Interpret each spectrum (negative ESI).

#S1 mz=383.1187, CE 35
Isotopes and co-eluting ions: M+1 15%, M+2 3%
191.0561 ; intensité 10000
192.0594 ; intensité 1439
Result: Best ion formula, uncertain: C14H23O12-. (p = 0.66). Elutes at 808 s.
Peak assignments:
- m/z 191.0561 C7H11O6-

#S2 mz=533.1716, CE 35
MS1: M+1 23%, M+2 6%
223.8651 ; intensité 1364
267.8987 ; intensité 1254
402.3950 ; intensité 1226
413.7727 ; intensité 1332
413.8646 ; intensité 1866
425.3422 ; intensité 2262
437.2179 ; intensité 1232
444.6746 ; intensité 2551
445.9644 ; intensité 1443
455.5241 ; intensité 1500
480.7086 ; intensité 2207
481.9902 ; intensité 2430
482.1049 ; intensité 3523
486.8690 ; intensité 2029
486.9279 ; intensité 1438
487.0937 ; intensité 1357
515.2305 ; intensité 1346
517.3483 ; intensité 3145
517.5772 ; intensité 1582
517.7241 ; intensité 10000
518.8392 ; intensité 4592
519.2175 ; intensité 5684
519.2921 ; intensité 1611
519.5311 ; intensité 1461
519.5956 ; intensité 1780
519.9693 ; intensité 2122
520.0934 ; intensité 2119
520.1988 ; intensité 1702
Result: Best ion formula, uncertain: C19H33O17-. Much of the strong signal is not assigned to this ion. Elutes at 827 s.

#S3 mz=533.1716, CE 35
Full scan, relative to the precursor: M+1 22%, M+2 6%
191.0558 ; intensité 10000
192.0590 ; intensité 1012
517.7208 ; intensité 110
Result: Best ion formula, uncertain: C19H33O17-. (p = 0.82). Elutes at 793 s.
Peak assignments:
- m/z 191.0558 C7H11O6-

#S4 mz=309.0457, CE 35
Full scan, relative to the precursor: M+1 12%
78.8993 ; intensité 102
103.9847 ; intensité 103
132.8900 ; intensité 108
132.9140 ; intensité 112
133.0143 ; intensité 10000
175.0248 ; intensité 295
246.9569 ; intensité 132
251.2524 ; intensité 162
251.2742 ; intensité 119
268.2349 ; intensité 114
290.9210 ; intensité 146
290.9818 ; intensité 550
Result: Likely inorganic or metal-containing ion. A better scan would help confirm this. (p = 0.78). Elutes at 954 s.

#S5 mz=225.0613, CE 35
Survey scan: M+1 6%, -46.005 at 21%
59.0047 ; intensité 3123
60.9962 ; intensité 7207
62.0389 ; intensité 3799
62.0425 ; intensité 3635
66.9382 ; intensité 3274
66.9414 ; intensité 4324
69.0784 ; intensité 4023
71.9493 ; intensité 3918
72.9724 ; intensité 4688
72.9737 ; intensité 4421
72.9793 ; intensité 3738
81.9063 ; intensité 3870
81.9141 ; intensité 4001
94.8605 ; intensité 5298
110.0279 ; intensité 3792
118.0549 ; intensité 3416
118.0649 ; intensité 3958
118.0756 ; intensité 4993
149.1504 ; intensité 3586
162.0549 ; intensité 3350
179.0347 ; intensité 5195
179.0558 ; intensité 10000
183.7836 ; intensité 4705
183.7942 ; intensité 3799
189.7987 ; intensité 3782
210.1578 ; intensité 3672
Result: Best ion formula, uncertain: C7H13O8-. Much of the strong signal is not assigned to this ion. Elutes at 976 s.

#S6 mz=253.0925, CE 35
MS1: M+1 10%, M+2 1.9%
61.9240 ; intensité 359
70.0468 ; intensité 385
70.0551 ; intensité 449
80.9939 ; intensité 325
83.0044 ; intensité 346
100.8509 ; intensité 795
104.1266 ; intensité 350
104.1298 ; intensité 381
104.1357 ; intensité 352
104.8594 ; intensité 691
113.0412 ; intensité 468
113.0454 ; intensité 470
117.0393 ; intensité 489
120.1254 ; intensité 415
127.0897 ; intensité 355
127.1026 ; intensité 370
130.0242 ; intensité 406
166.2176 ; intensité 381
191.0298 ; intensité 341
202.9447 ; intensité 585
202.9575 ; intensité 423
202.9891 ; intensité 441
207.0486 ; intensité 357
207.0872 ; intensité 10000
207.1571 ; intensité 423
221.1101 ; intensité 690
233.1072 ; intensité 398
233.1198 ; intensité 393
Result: Best ion formula, uncertain: C9H17O8-. (p = 0.81). Elutes at 901 s.
Peak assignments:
- m/z 207.0872 C8H15O6-

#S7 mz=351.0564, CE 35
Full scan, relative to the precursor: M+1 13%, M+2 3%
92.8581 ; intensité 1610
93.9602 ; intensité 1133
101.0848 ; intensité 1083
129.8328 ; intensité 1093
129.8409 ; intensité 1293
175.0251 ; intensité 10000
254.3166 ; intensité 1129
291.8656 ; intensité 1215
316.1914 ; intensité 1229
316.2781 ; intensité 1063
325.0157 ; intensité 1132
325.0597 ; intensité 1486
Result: Best ion formula, uncertain: C12H15O12-. Much of the strong signal is not assigned to this ion. Elutes at 835 s.

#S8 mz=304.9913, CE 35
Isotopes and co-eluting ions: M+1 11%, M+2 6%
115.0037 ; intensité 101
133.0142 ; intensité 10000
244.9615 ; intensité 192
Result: Likely inorganic or metal-containing ion. A better scan would help confirm this. (p = 0.78). Elutes at 1006 s.

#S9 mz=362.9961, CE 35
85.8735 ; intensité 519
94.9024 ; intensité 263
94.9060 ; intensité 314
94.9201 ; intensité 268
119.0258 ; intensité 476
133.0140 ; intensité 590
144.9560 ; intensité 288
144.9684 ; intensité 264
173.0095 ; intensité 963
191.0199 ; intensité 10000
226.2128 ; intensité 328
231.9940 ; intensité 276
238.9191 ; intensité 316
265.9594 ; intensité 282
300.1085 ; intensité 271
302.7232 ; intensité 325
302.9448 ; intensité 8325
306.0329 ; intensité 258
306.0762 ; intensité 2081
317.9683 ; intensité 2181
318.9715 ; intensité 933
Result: Likely inorganic or metal-containing ion. A better scan would help confirm this. (p = 0.78). Elutes at 998 s.

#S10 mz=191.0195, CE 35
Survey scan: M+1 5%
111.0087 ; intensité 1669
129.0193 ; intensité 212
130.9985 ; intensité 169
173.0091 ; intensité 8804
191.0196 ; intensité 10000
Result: C6H7O7-; most likely C6H8O7 as [M-H]-. No structure assigned. (p = 0.79). Elutes at 893 s.
Possible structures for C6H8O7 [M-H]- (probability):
- Isocitric acid, O=C(O)CC(C(=O)O)C(O)C(=O)O: 0.32
- Citric acid, O=C(O)CC(O)(CC(=O)O)C(=O)O: 0.17
- Glucaro-1,4-lactone, O=C1OC(C(O)C(=O)O)C(O)C1O: 0.05
- something else: 0.46
Peak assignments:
- m/z 111.0087 C5H3O3-
- m/z 173.0091 C6H5O6-
- m/z 191.0196 C6H7O7- precursor

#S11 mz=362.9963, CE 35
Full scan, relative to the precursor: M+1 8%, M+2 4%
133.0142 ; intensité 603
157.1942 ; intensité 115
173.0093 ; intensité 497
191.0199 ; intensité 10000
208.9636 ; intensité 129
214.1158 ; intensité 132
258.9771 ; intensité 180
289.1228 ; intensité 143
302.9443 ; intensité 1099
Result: Tentative formulas, best first: C8H12O14P-, score 0.71; C11H11N2O8S2-, score 0.17. If right, neutral C8H13O14P, [M-H]-. Under C8H12O14P-: main product ions: 191.0199 C6H7O7-, 173.0093 C6H5O6-, 133.0142 C4H5O5-. Elutes at 948 s.

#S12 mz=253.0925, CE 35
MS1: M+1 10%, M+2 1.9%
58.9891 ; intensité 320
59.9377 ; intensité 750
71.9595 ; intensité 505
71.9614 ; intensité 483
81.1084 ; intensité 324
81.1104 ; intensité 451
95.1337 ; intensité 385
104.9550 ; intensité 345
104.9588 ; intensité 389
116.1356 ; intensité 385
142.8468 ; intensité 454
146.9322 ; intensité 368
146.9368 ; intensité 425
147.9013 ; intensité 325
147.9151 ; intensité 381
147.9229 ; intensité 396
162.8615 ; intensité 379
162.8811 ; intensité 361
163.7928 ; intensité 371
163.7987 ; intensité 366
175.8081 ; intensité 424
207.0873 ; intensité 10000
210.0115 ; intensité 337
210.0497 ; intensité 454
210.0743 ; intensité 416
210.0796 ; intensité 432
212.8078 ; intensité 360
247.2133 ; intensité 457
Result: Best ion formula, uncertain: C9H17O8-. (p = 0.90). Elutes at 1002 s.
Peak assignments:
- m/z 207.0873 C8H15O6-

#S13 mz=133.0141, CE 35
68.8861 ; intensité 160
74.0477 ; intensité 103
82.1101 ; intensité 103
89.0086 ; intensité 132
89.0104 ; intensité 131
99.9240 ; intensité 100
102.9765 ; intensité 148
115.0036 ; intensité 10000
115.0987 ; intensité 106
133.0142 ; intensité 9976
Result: Tentatively Malic acid, O=C(O)CC(O)C(=O)O (C4H6O5, [M-H]-). (p = 0.56). Elutes at 997 s.
Possible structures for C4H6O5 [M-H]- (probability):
- Malic acid, O=C(O)CC(O)C(=O)O: 0.56
- 2,4,4-trihydroxybut-3-enoic acid, O=C(O)C(O)C=C(O)O: 0.13
- 3,4,4-trihydroxybut-2-enoic acid, O=C(O)C=C(O)C(O)O: 0.05
- something else: 0.26
Peak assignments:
- m/z 115.0036 C4H3O4-
- m/z 133.0142 C4H5O5- precursor

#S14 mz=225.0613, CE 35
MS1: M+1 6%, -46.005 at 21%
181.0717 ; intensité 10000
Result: Best ion formula, uncertain: C7H13O8-. A better scan would help confirm this. (p = 0.86). Elutes at 979 s.
Peak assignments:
- m/z 181.0717 C6H13O6-

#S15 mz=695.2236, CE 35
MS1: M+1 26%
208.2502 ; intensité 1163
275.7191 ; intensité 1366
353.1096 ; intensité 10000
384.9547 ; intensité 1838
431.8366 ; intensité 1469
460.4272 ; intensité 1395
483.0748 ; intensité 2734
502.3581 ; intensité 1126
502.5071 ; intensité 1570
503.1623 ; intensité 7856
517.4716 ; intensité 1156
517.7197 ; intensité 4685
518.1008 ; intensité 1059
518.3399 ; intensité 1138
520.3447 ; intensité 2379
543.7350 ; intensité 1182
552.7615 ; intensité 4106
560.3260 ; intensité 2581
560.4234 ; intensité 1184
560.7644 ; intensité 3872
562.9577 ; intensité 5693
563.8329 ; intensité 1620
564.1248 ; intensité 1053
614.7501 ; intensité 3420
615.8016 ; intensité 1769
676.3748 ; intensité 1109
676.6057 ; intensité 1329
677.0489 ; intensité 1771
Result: Best ion formula, uncertain: C25H43O22-. Much of the strong signal is not assigned to this ion. Elutes at 813 s.

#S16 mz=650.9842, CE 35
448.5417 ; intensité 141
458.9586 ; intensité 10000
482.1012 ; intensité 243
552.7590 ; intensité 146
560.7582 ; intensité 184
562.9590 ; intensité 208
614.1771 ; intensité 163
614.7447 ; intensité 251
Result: Likely inorganic or metal-containing ion. (p = 0.65). Elutes at 911 s.

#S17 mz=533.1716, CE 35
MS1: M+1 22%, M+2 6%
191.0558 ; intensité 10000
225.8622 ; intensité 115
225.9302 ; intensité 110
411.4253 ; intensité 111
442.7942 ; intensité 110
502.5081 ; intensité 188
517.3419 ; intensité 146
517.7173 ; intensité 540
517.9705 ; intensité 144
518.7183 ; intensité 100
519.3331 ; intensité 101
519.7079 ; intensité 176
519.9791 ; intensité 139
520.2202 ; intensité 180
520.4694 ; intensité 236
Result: Best ion formula, uncertain: C19H33O17-. (p = 0.81). Elutes at 792 s.
Peak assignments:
- m/z 191.0558 C7H11O6-

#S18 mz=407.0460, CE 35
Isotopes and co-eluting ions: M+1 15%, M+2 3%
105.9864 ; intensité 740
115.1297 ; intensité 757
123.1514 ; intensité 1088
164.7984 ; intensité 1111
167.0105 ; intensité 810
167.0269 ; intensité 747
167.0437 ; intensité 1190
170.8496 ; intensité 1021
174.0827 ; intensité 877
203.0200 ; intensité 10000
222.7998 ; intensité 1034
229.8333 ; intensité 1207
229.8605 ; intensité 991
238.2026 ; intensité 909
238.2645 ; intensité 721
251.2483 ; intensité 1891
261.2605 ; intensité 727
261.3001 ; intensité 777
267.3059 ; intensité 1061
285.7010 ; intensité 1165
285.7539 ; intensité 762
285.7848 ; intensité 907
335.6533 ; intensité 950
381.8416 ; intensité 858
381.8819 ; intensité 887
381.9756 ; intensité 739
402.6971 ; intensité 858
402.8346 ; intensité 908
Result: The ion at 203.0200 would be the monomer if this is a proton-bound dimer. Tentative formulas, best first: C14H15O14-, score 0.46. Elutes at 868 s.

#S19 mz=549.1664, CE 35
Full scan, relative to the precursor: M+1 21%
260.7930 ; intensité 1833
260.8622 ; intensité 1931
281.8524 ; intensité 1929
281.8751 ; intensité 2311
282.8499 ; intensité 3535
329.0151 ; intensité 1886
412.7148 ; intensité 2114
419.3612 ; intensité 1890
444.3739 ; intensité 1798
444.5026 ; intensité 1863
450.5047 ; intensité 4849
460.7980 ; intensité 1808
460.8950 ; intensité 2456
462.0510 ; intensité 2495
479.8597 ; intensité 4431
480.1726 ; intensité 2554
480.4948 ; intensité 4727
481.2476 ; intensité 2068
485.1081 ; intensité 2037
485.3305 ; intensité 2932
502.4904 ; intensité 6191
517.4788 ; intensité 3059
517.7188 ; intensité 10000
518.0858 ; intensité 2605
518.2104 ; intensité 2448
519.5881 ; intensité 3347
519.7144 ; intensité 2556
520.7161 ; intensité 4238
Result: Best ion formula, uncertain: C19H33O18-. Much of the strong signal is not assigned to this ion. Elutes at 795 s.

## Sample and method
Listed for the study as a whole: Petroselinum crispum, blank sample
MS platform: LTQ-FT (Thermo Fisher Scientific)
Sample metadata: cultivar: Paramount; tissue: shoot; treatment: cultivation shelf grown
Study: LC-MS analysis of parsley
Accession: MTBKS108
